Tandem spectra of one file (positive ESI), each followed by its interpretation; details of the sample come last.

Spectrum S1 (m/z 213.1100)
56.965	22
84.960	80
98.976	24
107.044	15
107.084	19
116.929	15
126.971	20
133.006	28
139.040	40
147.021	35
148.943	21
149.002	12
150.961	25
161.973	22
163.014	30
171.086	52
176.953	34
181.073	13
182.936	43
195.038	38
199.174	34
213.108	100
Ion formula probably C9H18NaO4+. This ion alone may not settle the call. Much of the strong signal is not assigned to this ion. Eluted at 585 s.

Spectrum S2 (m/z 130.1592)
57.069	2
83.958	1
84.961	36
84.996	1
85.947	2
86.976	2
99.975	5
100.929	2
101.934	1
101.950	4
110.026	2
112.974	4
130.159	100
Ion formula probably C8H20N+. Eluted at 615 s.

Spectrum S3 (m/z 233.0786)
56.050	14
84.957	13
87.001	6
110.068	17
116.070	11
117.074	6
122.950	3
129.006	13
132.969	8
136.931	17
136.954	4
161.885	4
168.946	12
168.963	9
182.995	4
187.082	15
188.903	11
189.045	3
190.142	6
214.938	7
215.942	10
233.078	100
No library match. No formula scored well. Eluted at 618 s.

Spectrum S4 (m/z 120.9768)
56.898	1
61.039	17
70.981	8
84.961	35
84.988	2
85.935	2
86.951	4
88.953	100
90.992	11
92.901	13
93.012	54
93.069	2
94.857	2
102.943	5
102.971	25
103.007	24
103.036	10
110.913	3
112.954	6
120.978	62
Likely inorganic or metal-containing ion. Confidence 0.80. Eluted at 554 s.

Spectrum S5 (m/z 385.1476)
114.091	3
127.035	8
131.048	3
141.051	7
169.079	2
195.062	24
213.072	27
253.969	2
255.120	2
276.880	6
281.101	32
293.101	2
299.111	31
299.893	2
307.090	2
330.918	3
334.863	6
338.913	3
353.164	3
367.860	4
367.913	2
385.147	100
[M+Na]+ of C16H26O9, probably CC(O)CC(=O)OC(C)CC(=O)OC(C)CC(=O)OC(C)CC(=O)O. Likely class: Carboxylic acids and derivatives. Confidence 0.75. Eluted at 649 s.
Assigned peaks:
  127.035 C4H8NaO3+
  141.051 C5H10NaO3+
  195.062 C8H12NaO4+
  213.072 C8H14NaO5+
  385.147 C16H26NaO9+ (precursor)
Candidates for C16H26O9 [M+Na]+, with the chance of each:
  CC(O)CC(=O)OC(C)CC(=O)OC(C)CC(=O)OC(C)CC(=O)O (0.75)
  other (0.25)

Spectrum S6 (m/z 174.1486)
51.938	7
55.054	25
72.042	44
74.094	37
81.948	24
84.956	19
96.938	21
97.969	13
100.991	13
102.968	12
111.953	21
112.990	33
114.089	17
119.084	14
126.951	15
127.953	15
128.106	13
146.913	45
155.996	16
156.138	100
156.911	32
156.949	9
Ion C9H20NO2+, likely [M+H]+ of C9H19NO2; structure open. Much of the strong signal is not assigned to this ion. Eluted at 558 s.

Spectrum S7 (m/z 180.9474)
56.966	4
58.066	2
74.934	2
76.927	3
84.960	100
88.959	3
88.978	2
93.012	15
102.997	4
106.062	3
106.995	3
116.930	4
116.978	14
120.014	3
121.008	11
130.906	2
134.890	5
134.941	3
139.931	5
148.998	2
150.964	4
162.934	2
Likely inorganic or metal-containing ion. Confidence 0.80. Eluted at 553 s.

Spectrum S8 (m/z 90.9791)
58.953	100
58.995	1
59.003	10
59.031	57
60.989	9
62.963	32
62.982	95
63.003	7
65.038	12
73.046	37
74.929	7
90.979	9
Likely inorganic or metal-containing ion. Confidence 0.80. Eluted at 625 s.

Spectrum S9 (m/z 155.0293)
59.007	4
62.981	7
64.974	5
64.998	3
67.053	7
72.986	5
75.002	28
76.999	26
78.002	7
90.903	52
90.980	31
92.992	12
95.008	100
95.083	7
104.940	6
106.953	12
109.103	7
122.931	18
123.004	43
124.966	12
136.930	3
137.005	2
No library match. No formula scored well. Losses from the precursor: CH4O to 123.004, C2H4O2 to 95.008. Eluted at 600 s.

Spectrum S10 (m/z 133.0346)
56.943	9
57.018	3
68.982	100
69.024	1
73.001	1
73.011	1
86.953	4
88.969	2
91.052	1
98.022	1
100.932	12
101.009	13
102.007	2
Probably not a sample metabolite as such: magnesium adduct ion, MgC3H9O4+. Confidence 0.74. Eluted at 634 s.

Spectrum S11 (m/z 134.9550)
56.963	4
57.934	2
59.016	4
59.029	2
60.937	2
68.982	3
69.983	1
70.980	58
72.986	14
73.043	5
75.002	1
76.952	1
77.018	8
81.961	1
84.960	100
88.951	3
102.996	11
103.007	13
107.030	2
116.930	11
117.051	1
Likely inorganic or metal-containing ion. Confidence 0.80. Eluted at 550 s.

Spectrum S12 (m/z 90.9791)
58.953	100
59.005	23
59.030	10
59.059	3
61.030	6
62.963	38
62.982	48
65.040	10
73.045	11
Likely inorganic or metal-containing ion. Confidence 0.80. Eluted at 552 s.

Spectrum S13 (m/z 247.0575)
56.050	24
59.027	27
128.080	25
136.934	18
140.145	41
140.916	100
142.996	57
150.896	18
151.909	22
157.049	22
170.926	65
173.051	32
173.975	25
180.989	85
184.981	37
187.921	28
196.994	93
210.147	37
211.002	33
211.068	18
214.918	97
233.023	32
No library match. No formula scored well. Eluted at 640 s.

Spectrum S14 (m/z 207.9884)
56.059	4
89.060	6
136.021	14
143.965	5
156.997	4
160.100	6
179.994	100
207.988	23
Ion formula probably C9H6NOS2+. Confidence 0.51. Eluted at 634 s.
Assigned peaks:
  136.021 C7H6NS+ (C2OS lost)
  179.994 C8H6NS2+ (CO lost)
  207.988 C9H6NOS2+ (precursor)
Candidates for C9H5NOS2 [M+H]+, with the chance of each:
  1H-[1]benzothiolo[3,2-d][1,3]thiazol-2-one, O=c1[nH]c2c(s1)sc1ccccc12 (0.10)
  other (0.90)

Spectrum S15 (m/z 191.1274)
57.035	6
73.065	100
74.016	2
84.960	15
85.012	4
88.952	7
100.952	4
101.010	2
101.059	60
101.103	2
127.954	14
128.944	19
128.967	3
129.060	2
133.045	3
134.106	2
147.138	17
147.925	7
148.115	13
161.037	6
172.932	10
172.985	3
Ion C9H19O4+, likely [M+H]+ of C9H18O4; structure open. A better scan would help confirm this. Confidence 0.92. Eluted at 597 s.
Assigned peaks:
  73.065 C4H9O+
  101.059 C5H9O2+ (C4H10O2 lost)
  147.138 C8H19O2+ (CO2 lost)
Candidates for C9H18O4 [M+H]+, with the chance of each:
  1-(1-methoxypropan-2-yloxy)propan-2-yl acetate, COCC(C)OCC(C)OC(C)=O (0.39)
  2-(1-methoxypropan-2-yloxy)propyl acetate, COCC(C)OC(C)COC(C)=O (0.06)
  2-(2-methoxypropoxy)propyl acetate, COC(C)COC(C)COC(C)=O (0.04)
  other (0.51)

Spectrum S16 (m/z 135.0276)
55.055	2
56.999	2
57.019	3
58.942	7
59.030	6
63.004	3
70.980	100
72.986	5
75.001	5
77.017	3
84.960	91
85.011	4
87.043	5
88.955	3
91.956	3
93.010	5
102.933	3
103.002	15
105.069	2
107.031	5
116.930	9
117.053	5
Likely inorganic or metal-containing ion. Confidence 0.80. Eluted at 647 s.

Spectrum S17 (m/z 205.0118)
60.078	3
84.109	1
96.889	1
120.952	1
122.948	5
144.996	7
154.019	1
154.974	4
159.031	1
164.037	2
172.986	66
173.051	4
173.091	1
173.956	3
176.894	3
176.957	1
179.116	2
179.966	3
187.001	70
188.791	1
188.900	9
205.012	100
Likely inorganic or metal-containing ion. A better scan would help confirm this. Confidence 0.74. Eluted at 553 s.

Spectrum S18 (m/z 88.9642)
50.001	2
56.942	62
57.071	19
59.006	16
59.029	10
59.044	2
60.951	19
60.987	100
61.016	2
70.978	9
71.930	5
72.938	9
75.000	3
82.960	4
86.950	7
Likely inorganic or metal-containing ion. Confidence 0.80. Eluted at 645 s.

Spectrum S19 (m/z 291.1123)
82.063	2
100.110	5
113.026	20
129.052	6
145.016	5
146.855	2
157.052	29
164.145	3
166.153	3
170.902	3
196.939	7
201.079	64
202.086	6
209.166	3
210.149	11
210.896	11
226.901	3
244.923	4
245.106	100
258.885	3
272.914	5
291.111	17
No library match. Ranked ion formulas (unconfirmed): C18H15N2O2+, score 0.89. Top candidate: [M+H]+ of C18H14N2O2. Under C18H15N2O2+: fragment formulas: 245.106 C17H13N2+, 202.086 C12H12NO2+. Losses from the precursor: CH2O2 to 245.106. Eluted at 629 s.

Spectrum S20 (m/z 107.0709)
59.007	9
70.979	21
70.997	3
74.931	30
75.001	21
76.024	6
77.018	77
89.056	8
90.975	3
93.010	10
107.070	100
Ion formula probably C4H11O3+. Eluted at 596 s.

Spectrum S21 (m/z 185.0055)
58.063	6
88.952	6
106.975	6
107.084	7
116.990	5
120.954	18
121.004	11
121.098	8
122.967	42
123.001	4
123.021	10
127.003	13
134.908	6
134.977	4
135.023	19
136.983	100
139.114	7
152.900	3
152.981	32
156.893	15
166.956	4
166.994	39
Likely inorganic or metal-containing ion. Confidence 0.80. Eluted at 556 s.

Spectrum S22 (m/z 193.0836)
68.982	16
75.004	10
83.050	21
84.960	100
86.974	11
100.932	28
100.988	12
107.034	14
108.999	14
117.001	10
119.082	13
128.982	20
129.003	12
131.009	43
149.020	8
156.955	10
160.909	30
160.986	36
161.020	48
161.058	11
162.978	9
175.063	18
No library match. No formula scored well. Losses from the precursor: CH4O to 161.058, C2H2O3 to 119.082. Eluted at 569 s.

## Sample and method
Source: Mus musculus
Mass spectrometer: 6545 Q-TOF LC/MS
Study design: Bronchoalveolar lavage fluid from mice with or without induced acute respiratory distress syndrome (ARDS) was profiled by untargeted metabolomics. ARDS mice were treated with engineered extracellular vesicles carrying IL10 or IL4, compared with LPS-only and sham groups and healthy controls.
Extract: chloroform-methanol-water (1:3:1)
Material: bronchoalveolar lavage fluid
Treatment: sham (no EV treatment)
Latitude and longitude as deposited: 40.00 N, 83.02 W
Health: ARDS model
Data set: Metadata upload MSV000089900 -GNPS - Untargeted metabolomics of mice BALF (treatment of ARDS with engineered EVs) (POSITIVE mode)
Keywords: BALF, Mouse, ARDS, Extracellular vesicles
